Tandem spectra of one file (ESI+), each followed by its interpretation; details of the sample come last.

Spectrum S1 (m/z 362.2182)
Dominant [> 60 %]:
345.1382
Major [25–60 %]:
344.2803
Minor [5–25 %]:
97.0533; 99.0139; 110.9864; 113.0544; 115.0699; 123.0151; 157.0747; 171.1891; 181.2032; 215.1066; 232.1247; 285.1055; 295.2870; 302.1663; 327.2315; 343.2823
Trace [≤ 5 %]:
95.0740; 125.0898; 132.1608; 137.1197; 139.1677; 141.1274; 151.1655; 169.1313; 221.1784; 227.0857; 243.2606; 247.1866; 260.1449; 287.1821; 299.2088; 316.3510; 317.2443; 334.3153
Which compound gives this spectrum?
Ion formula C17H32NO7+; adduct and structure open. A better scan would help confirm this. tR 649 s.

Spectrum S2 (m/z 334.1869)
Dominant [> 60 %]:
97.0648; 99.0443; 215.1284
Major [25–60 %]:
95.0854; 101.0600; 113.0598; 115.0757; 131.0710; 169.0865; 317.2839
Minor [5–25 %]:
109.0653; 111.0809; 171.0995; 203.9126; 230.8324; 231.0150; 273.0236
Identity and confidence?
Tentative composition C15H28NO7+. The call may need more than this one scan. tR 643 s.
Fragment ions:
95.0854 C7H11+
97.0648 C6H9O+
99.0443 C5H7O2+
101.0600 C5H9O2+
109.0653 C7H9O+
111.0809 C7H11O+
113.0598 C6H9O2+
115.0757 C6H11O2+
131.0710 C6H11O3+
169.0865 C9H13O3+
215.1284 C11H19O4+

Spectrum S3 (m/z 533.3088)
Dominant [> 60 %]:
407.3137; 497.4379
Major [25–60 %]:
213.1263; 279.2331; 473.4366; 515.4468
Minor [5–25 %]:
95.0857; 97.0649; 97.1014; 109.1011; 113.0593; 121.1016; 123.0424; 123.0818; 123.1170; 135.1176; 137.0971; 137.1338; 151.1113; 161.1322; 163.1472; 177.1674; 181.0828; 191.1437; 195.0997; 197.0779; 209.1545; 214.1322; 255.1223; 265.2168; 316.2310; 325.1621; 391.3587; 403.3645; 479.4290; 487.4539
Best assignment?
Tentative composition C30H45O8+. A better scan would help confirm this. tR 645 s.

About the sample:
MS platform: LTQ Velos ETD
Preparation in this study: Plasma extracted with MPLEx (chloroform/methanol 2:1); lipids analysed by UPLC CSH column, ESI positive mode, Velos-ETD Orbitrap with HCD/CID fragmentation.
Method: LC-MS/MS lipidomics, positive mode
Run type: pooled QC
Study: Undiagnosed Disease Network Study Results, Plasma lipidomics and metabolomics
